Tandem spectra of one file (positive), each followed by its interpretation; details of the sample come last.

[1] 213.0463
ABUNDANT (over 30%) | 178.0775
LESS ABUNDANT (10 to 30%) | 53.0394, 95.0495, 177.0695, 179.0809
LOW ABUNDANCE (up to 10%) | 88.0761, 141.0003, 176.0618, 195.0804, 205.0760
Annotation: Tentative composition C14H10Cl+. It comes off at 497 s. Collision energy 55.
Peak formulas, by exact mass: 178.0775: C14H10+•; 177.0695: C14H9+ (loss of HCl); 53.0394: C4H5+

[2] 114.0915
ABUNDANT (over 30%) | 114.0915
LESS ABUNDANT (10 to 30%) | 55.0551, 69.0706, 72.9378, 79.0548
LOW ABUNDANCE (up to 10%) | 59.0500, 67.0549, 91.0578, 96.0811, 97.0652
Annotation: Likely formula C6H11NO ([M+H]+, ion C6H12NO+). It comes off at 492 s. Collision energy 55.
Ranked candidates for C6H11NO [M+H]+: 42% Caprolactam, OC1=NCCCCC1; 58% something else
Peak formulas, by exact mass: 114.0915: C6H12NO+ (precursor); 97.0652: C6H9O+ (loss of NH3); 96.0811: C6H10N+ (loss of H2O); 79.0548: C6H7+ (loss of H2O + NH3); 69.0706: C5H9+ (loss of CH3NO); 67.0549: C5H7+ (loss of CH5NO); 59.0500: C3H7O+ (loss of C3H5N); 55.0551: C4H7+ (loss of C2H5NO)

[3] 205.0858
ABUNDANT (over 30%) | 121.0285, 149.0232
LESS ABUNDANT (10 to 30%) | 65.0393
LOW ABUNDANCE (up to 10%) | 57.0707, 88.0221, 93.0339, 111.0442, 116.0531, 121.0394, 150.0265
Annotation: Likely Monobutyl phthalate, CCCCOC(=O)c1ccccc1C(=O)O or a close isomer (C12H14O4, [M+H-H2O]+). Likely class: Benzene and substituted derivatives. It comes off at 488 s. Collision energy 55.
Ranked candidates for C12H14O4 [M+H-H2O]+: 35% Monobutyl phthalate, CCCCOC(=O)c1ccccc1C(=O)O; 65% something else
Peak formulas, by exact mass: 149.0232: C8H5O3+ (loss of C4H8); 121.0285: C7H5O2+ (loss of C5H8O); 111.0442: C6H7O2+ (loss of C6H6O); 93.0339: C6H5O+; 65.0393: C5H5+; 57.0707: C4H9+

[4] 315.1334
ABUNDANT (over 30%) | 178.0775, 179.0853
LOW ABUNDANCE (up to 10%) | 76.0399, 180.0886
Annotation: Likely formula C17H15NO4 ([M+NH4]+, ion C17H19N2O4+). Likely class: Fluorenes. It comes off at 484 s. Collision energy 55.
Ranked candidates for C17H15NO4 [M+NH4]+: 47% 2-(9H-fluoren-9-ylmethoxycarbonylamino)acetic acid, O=C(O)CNC(=O)OCC1c2ccccc2-c2ccccc21; 3% 9H-fluoren-9-ylmethyl 1,3,2-dioxazolidine-2-carboxylate, O=C(OCC1c2ccccc2-c2ccccc21)N1OCCO1; 50% something else
Peak formulas, by exact mass: 179.0853: C14H11+; 178.0775: C14H10+•; 76.0399: C2H6NO2+

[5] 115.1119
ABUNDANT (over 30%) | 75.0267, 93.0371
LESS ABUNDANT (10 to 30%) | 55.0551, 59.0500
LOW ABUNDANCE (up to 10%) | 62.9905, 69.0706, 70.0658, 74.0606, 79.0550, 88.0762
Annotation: Likely formula C7H14O ([M+H]+, ion C7H15O+). Some main peaks are unassigned, so the spectrum may be mixed. It comes off at 503 s. Collision energy 55.

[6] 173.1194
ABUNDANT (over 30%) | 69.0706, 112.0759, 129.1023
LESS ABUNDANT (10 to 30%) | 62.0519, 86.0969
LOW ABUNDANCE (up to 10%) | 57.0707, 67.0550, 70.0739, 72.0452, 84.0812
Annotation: Tentative composition C8H15N2O2+. What was isolated is the M+2 isotope of that ion. It comes off at 480 s. Collision energy 55.

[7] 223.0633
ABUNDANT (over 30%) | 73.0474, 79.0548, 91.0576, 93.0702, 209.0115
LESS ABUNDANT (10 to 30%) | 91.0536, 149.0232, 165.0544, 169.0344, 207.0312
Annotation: Fragments with one fitting formula: 93.0702 C7H9+, 79.0548 C6H7+. It comes off at 492 s. Collision energy 55.

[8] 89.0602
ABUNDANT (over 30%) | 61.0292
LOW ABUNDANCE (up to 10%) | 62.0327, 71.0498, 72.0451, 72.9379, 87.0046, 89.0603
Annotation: Likely formula C4H8O2 ([M+H]+, ion C4H9O2+). It comes off at 472 s. Collision energy 55.
Ranked candidates for C4H8O2 [M+H]+: 24% Ethyl acetate, CCOC(C)=O; 5% 2-methyloxetan-2-ol, CC1(O)CCO1; 4% 2-methoxy-3-methyloxirane, COC1OC1C; 67% something else
Peak formulas, by exact mass: 89.0603: C4H9O2+ (precursor); 61.0292: C2H5O2+ (loss of C2H4)

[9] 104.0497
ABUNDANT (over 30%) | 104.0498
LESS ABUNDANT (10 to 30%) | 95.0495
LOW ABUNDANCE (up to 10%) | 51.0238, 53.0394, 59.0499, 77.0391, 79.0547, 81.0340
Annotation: Composition C7H6N+; not identified further. It comes off at 507 s. Collision energy 55.

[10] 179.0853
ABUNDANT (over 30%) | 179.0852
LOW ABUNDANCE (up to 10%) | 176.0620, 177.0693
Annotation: Composition C14H11+; not identified further. It comes off at 512 s. Collision energy 55.

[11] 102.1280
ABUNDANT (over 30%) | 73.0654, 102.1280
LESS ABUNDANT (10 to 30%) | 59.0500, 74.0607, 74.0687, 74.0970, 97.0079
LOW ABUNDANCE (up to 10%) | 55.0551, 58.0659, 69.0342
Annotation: Tentative composition C6H16N+. It comes off at 499 s. Collision energy 55.

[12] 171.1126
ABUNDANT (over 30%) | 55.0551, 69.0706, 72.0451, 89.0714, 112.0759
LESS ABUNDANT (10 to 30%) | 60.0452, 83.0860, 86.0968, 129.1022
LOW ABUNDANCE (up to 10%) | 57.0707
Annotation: Likely formula C8H14N2O2 ([M+H]+, ion C8H15N2O2+). The spectrum may be mixed. It comes off at 481 s. Collision energy 55.
Peak formulas, by exact mass: 129.1022: C6H13N2O+ (loss of C2H2O); 112.0759: C6H10NO+ (loss of C2H5NO); 89.0714: C3H9N2O+ (loss of C5H6O); 86.0968: C5H12N+ (loss of C3H3NO2); 83.0860: C6H11+ (loss of C2H4N2O2); 72.0451: C3H6NO+ (loss of C5H9NO); 69.0706: C5H9+; 60.0452: C2H6NO+; 57.0707: C4H9+; 55.0551: C4H7+

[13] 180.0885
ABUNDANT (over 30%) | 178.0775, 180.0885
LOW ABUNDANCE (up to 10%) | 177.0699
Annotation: Composition C14H11+; not identified further. What was isolated is the M+1 isotope of that ion. It comes off at 477 s. Collision energy 55.

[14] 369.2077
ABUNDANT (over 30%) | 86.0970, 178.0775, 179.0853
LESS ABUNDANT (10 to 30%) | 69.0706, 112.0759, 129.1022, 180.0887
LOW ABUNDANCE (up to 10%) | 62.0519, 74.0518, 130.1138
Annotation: Tentative composition C22H27N2O3+. What was isolated is the M+2 isotope of that ion. It comes off at 477 s. Collision energy 55.

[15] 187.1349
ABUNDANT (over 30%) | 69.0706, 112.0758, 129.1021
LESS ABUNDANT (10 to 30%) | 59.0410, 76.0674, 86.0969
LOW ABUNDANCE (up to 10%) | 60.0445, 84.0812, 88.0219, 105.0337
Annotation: Unknown. It comes off at 507 s. Collision energy 55.

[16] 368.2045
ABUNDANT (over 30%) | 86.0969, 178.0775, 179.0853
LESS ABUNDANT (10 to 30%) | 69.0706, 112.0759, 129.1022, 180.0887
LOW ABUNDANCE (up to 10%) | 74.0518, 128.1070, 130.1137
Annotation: Likely formula C22H26N2O3 ([M+H]+, ion C22H27N2O3+). Likely class: Fluorenes. What was isolated is the M+1 isotope of that ion. It comes off at 479 s. Collision energy 55.

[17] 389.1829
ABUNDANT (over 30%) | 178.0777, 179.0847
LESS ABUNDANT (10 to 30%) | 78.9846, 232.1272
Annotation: Composition C22H26N2NaO3+; not identified further. This ion alone may not settle the call. It comes off at 479 s. Collision energy 55.

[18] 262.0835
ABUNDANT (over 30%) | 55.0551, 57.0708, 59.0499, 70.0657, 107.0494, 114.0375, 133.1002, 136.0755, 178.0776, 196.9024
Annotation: Likely formula C15H13NO2 ([M+Na]+, ion C15H13NNaO2+). This ion alone may not settle the call. It comes off at 480 s. Collision energy 55.
Peak formulas, by exact mass: 178.0776: C14H10+•; 136.0755: C8H10NO+; 107.0494: C7H7O+; 70.0657: C4H8N+; 59.0499: C3H7O+; 55.0551: C4H7+

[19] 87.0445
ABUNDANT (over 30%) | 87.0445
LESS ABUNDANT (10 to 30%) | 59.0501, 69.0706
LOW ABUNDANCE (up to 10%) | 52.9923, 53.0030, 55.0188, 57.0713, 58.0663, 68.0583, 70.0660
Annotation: Losses from the precursor: CO to 59.0501, CH4O to 55.0188. It comes off at 512 s. Collision energy 55.

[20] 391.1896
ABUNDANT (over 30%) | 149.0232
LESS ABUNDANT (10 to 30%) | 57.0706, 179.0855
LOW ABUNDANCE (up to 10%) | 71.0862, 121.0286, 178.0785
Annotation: Tentative composition C25H27O4+. This spectrum alone may not be enough to confirm it. It comes off at 478 s. Collision energy 55.
Peak formulas, by exact mass: 179.0855: C14H11+; 149.0232: C8H5O3+; 121.0286: C7H5O2+; 71.0862: C5H11+; 57.0706: C4H9+

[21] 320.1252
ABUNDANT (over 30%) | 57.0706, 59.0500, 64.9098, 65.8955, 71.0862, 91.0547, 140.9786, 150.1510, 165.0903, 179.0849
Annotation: Likely formula C18H19NO3 ([M+Na]+, ion C18H19NNaO3+). Likely class: Fluorenes. This ion alone may not settle the call. It comes off at 475 s. Collision energy 55.
Peak formulas, by exact mass: 179.0849: C14H11+; 165.0903: C10H13O2+; 91.0547: C7H7+; 71.0862: C5H11+; 59.0500: C3H7O+; 57.0706: C4H9+

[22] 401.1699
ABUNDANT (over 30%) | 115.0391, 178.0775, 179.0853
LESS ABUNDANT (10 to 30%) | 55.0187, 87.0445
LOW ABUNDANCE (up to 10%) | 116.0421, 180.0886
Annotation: Tentative composition C21H25N2O6+. It comes off at 514 s. Collision energy 55.
Peak formulas, by exact mass: 179.0853: C14H11+; 178.0775: C14H10+•; 115.0391: C5H7O3+; 87.0445: C4H7O2+; 55.0187: C3H3O+

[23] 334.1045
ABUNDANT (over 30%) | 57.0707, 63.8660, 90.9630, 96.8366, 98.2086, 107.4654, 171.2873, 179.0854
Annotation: Composition C18H17NNaO4+; not identified further. This ion alone may not settle the call. Some main peaks are unassigned, so the spectrum may be mixed. It comes off at 469 s. Collision energy 55.

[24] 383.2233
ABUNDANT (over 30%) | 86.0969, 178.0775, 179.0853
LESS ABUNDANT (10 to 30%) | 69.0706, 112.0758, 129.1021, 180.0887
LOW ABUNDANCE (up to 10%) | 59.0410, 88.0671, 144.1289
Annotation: Tentative composition C23H29N2O3+. What was isolated is the M+2 isotope of that ion. It comes off at 504 s. Collision energy 55.

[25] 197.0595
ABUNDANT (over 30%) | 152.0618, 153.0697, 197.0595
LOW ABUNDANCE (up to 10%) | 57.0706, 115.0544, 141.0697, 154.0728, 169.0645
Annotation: [M+H]+ of C13H8O2; best candidate, uncertain: 6H-benzo[c]chromen-6-one, O=c1oc2ccccc2c2ccccc12. Likely class: Coumarins and derivatives. It comes off at 508 s. Collision energy 55.
Ranked candidates for C13H8O2 [M+H]+: 59% 6H-benzo[c]chromen-6-one, O=c1oc2ccccc2c2ccccc12; 6% C=c1oc(=O)c2cccc3cccc1c32; 35% something else
Peak formulas, by exact mass: 197.0595: C13H9O2+ (precursor); 169.0645: C12H9O+ (loss of CO); 153.0697: C12H9+ (loss of CO2); 152.0618: C12H8+•; 141.0697: C11H9+ (loss of C2O2)

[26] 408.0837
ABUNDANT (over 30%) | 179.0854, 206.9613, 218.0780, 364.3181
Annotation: Tentative composition C20H19KNO6+. This ion alone may not settle the call. Some main peaks are unassigned, so the spectrum may be mixed. It comes off at 512 s. Collision energy 55.

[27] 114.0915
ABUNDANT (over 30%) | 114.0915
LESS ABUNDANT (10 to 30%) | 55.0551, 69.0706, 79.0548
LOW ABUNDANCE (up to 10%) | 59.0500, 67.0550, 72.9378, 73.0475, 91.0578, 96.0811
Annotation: Likely formula C6H11NO ([M+H]+, ion C6H12NO+). It comes off at 471 s. Collision energy 55.
Ranked candidates for C6H11NO [M+H]+: 42% Caprolactam, OC1=NCCCCC1; 58% something else
Peak formulas, by exact mass: 114.0915: C6H12NO+ (precursor); 96.0811: C6H10N+ (loss of H2O); 79.0548: C6H7+ (loss of H2O + NH3); 69.0706: C5H9+ (loss of CH3NO); 67.0550: C5H7+ (loss of CH5NO); 59.0500: C3H7O+ (loss of C3H5N); 55.0551: C4H7+ (loss of C2H5NO)

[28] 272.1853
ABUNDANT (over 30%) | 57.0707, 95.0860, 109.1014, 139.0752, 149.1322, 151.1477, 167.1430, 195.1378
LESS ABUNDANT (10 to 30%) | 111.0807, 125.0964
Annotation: Likely formula C14H22O4 ([M+NH4]+, ion C14H26NO4+). It comes off at 472 s. Collision energy 55.
Peak formulas, by exact mass: 195.1378: C12H19O2+ (loss of C2H7NO2); 167.1430: C11H19O+; 151.1477: C11H19+; 149.1322: C11H17+; 139.0752: C8H11O2+; 125.0964: C8H13O+; 111.0807: C7H11O+; 109.1014: C8H13+; 95.0860: C7H11+; 57.0707: C4H9+

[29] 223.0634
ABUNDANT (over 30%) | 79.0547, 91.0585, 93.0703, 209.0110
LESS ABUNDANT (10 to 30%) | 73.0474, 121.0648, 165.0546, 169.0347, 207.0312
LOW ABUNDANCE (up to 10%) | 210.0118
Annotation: Fragments with one fitting formula: 121.0648 C8H9O+, 93.0703 C7H9+, 79.0547 C6H7+. It comes off at 468 s. Collision energy 55.

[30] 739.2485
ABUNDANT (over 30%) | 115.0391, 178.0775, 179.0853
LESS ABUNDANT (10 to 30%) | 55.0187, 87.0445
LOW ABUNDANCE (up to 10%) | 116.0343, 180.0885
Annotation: Tentative composition C40H39N2O12+. It comes off at 514 s. Collision energy 55.
Ranked candidates for C20H19NO6 [2M+H]+: 19% COC(=O)CCC(=O)ONC(=O)OCC1c2ccccc2-c2ccccc21 (in silico); 81% something else
Peak formulas, by exact mass: 179.0853: C14H11+; 178.0775: C14H10+•; 115.0391: C5H7O3+; 87.0445: C4H7O2+; 55.0187: C3H3O+

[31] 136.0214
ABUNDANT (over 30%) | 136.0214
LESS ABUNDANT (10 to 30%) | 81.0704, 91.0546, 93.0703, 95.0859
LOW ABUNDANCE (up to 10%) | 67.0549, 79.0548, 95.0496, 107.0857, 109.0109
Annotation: Tentative composition C7H6NS+. It comes off at 489 s. Collision energy 55.

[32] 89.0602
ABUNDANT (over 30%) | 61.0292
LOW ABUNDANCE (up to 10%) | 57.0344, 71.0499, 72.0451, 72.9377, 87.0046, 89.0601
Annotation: Likely formula C4H8O2 ([M+H]+, ion C4H9O2+). It comes off at 494 s. Collision energy 55.
Ranked candidates for C4H8O2 [M+H]+: 24% Ethyl acetate, CCOC(C)=O; 5% 2-methyloxetan-2-ol, CC1(O)CCO1; 4% 2-methoxy-3-methyloxirane, COC1OC1C; 67% something else
Peak formulas, by exact mass: 89.0601: C4H9O2+ (precursor); 61.0292: C2H5O2+ (loss of C2H4)

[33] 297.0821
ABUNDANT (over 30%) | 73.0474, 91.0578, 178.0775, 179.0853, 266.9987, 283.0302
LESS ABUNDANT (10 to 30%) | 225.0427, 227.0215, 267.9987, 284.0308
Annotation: Likely siloxane background ion. It comes off at 485 s. Collision energy 55.

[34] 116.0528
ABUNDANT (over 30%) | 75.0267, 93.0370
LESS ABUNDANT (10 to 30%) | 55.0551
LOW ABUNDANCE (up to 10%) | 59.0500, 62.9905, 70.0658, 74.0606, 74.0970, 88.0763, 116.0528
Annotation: Likely aluminium adduct ion: AlC3H9N2O+. It comes off at 506 s. Collision energy 55.

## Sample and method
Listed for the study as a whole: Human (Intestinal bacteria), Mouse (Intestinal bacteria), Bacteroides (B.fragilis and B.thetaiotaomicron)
MS platform: Thermo Q-Exactive HF
Material: culture medium supernatant
Time: 24 h
Treatment: 13C-labelled inulin tracer
Method: Fmoc-derivatization-LC-HRMS
Project: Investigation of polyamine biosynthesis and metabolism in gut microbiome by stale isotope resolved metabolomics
